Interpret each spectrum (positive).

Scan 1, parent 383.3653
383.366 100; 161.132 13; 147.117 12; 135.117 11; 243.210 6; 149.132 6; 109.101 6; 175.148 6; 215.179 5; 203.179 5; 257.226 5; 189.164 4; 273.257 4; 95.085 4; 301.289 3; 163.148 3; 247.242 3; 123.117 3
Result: Composition C28H47+; not identified further. Confidence 1.00. Eluted at 28.4 min.
Structure candidates, most likely first: Campesterol, CC(C)C(C)CCC(C)C1CCC2C3CC=C4CC(O)CCC4(C)C3CCC12C as [M+H-H2O]+ (0.30) | 6alpha-hydroxycampestanol, CC(C)C(C)CCC(C)C1CCC2C3CC(O)C4CC(O)CCC4(C)C3CCC12C as [M+H-2H2O]+ (0.04) | not listed (0.66)
Peak formulas, by exact mass: 95.085 = C7H11+ | 109.101 = C8H13+ | 123.117 = C9H15+ | 135.117 = C10H15+ | 147.117 = C11H15+ | 149.132 = C11H17+ | 161.132 = C12H17+ | 163.148 = C12H19+ | 175.148 = C13H19+ | 189.164 = C14H21+ | 203.179 = C15H23+ | 215.179 = C16H23+ | 243.210 = C18H27+ | 247.242 = C18H31+ | 257.226 = C19H29+ | 273.257 = C20H33+ | 301.289 = C22H37+ (C6H10 lost) | 383.366 = C28H47+ precursor

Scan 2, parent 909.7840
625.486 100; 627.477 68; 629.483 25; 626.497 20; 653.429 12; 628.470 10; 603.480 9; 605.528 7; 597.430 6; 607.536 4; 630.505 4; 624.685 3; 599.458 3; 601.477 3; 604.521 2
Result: Composition C57H106NaO6+; not identified further. A better scan would help confirm this. Eluted at 28.5 min.

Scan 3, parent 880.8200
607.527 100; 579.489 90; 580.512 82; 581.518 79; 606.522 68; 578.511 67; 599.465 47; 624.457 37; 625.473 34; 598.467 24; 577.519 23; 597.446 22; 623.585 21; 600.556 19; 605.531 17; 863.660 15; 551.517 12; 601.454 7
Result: Composition C55H108NO6+; not identified further. What was isolated is the M+2 isotope of that ion. Eluted at 28.5 min.

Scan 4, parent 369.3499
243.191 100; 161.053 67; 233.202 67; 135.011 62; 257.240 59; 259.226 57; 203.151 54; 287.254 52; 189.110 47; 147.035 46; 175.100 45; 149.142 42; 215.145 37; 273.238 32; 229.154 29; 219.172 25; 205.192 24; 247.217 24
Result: Composition C27H45+; not identified further. A better scan would help confirm this. Some main peaks are unassigned, so the spectrum may be mixed. Eluted at 28.5 min.

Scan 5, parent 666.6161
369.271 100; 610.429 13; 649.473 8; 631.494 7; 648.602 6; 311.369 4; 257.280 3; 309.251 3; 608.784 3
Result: Composition C45H80NO2+; not identified further. A better scan would help confirm this. Some main peaks are unassigned, so the spectrum may be mixed. Eluted at 28.6 min.

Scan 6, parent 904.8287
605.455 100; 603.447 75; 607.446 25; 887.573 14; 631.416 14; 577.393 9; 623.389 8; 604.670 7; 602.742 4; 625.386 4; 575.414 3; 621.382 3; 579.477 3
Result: Tentative composition C57H110NO6+. A better scan would help confirm this. Some main peaks are unassigned, so the spectrum may be mixed. Eluted at 28.6 min.

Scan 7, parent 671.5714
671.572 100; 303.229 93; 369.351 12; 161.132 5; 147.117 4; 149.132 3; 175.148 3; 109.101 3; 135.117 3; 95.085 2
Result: A weak lead: CE 18:2, C45H76O2, [M+Na]+. Confidence 0.58. Eluted at 28.6 min.
Peak formulas, by exact mass: 161.132 = C12H17+ | 303.229 = C18H32NaO2+ | 369.351 = C27H45+ | 671.572 = C45H76NaO2+ precursor

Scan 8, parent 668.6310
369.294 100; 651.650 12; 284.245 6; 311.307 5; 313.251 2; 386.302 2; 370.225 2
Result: Tentative composition C45H82NO2+. A better scan would help confirm this. Some main peaks are unassigned, so the spectrum may be mixed. Eluted at 28.6 min.

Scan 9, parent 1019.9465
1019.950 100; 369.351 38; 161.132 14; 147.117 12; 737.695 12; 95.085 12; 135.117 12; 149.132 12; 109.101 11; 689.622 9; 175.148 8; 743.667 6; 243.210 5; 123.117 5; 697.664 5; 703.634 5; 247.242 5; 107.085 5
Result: Tentative composition C72H123O2+. A better scan would help confirm this. Confidence 0.73. Eluted at 28.7 min.
Structure candidates for C72H122O2 [M+H]+, most likely first: CC(C)CCCC(C)C1CCC2C3CC=C4CC(CCCCCCCCC=CCCCCCCCC(=O)OC5CCC6(C)C(=CCC7C6CCC6(C)C(C(C)CCCC(C)C)CCC76)C5)CCC4(C)C3CCC12C (0.25) | not listed (0.75)
Peak formulas, by exact mass: 95.085 = C7H11+ | 107.085 = C8H11+ | 109.101 = C8H13+ | 123.117 = C9H15+ | 135.117 = C10H15+ | 147.117 = C11H15+ | 149.132 = C11H17+ | 161.132 = C12H17+ | 175.148 = C13H19+ | 243.210 = C18H27+ | 247.242 = C18H31+ | 369.351 = C27H45+ | 689.622 = C48H81O2+ | 697.664 = C51H85+ | 737.695 = C54H89+ | 743.667 = C52H87O2+ | 1019.950 = C72H123O2+ precursor

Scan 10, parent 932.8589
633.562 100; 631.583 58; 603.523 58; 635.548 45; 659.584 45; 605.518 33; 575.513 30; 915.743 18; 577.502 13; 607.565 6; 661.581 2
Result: Composition C59H114NO6+; not identified further. Confidence 0.92. Eluted at 28.8 min.
Peak formulas, by exact mass: 603.523 = C38H69NO4+• | 607.565 = C39H75O4+ | 631.583 = C38H79O6+ | 635.548 = C39H73NO5+• | 659.584 = C42H77NO4+•

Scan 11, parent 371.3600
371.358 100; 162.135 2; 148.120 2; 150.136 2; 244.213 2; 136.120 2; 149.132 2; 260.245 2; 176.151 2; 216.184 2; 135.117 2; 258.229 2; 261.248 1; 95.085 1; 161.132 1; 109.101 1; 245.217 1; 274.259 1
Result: Small ions: 161.132 C12H17+, 149.132 C11H17+, 135.117 C10H15+, 109.101 C8H13+, 95.085 C7H11+. Eluted at 28.8 min.

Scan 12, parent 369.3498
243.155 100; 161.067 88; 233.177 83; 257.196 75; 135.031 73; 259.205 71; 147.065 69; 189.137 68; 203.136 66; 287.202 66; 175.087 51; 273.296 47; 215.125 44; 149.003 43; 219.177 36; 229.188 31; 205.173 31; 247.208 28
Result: Composition C27H45+; not identified further. A better scan would help confirm this. Some main peaks are unassigned, so the spectrum may be mixed. Eluted at 28.9 min.

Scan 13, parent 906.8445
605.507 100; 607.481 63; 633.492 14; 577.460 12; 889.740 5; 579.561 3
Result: Tentative composition C57H112NO6+. Some main peaks are unassigned, so the spectrum may be mixed. Eluted at 28.9 min.

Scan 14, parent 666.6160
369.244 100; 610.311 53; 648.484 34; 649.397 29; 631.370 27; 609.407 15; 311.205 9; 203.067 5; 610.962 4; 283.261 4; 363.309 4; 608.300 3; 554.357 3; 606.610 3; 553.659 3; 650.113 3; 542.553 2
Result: Tentative composition C45H80NO2+. A better scan would help confirm this. Some main peaks are unassigned, so the spectrum may be mixed. Eluted at 28.9 min.

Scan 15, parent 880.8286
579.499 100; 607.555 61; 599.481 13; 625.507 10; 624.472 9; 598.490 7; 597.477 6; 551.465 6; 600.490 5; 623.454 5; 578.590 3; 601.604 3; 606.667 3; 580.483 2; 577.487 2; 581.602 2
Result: Tentative composition C55H110NO6+. Some main peaks are unassigned, so the spectrum may be mixed. Eluted at 28.9 min.

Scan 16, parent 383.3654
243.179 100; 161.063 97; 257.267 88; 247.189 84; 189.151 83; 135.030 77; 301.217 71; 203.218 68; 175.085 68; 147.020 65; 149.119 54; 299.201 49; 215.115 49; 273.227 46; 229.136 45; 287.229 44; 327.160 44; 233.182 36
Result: Composition C28H47+; not identified further. A better scan would help confirm this. Some main peaks are unassigned, so the spectrum may be mixed. Eluted at 29.0 min.

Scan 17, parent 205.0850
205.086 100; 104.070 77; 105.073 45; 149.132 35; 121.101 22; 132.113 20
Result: Composition C12H13O3+; not identified further. A better scan would help confirm this. Eluted at 29.0 min.

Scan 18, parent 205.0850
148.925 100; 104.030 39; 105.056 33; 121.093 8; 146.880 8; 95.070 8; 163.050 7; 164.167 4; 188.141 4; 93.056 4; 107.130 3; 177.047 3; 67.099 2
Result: Tentative composition C12H13O3+. A better scan would help confirm this. Some main peaks are unassigned, so the spectrum may be mixed. Eluted at 29.0 min.

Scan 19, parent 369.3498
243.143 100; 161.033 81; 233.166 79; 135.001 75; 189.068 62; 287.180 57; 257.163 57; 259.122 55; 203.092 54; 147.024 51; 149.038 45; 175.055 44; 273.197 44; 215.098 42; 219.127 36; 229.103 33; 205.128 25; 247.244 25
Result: Composition C27H45+; not identified further. A better scan would help confirm this. Some main peaks are unassigned, so the spectrum may be mixed. Eluted at 29.1 min.

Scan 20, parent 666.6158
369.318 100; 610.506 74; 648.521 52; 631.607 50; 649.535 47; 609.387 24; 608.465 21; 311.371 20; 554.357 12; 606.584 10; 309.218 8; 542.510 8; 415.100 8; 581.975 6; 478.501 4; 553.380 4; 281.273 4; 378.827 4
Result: Tentative composition C45H80NO2+. A better scan would help confirm this. Some main peaks are unassigned, so the spectrum may be mixed. Eluted at 29.1 min.

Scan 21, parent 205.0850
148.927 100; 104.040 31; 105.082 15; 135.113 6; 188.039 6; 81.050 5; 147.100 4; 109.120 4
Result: Composition C12H13O3+; not identified further. A better scan would help confirm this. Some main peaks are unassigned, so the spectrum may be mixed. Eluted at 29.2 min.

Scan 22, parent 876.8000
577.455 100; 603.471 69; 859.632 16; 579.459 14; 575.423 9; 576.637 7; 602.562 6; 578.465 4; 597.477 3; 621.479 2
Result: Tentative composition C55H106NO6+. A better scan would help confirm this. Some main peaks are unassigned, so the spectrum may be mixed. Eluted at 29.2 min.

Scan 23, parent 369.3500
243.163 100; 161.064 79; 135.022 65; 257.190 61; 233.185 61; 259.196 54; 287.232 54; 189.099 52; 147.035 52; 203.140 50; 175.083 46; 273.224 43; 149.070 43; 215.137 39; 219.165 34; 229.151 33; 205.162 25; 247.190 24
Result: Composition C27H45+; not identified further. A better scan would help confirm this. Some main peaks are unassigned, so the spectrum may be mixed. Eluted at 29.2 min.

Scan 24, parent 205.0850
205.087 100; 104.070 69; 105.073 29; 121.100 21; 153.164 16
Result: Tentative composition C12H13O3+. A better scan would help confirm this. Eluted at 29.4 min.

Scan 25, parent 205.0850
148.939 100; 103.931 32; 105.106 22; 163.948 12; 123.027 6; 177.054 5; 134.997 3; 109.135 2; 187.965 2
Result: Tentative composition C12H13O3+. A better scan would help confirm this. Some main peaks are unassigned, so the spectrum may be mixed. Eluted at 29.4 min.

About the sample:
Species: Homo sapiens
MS platform: LTQ Velos ETD
Sample: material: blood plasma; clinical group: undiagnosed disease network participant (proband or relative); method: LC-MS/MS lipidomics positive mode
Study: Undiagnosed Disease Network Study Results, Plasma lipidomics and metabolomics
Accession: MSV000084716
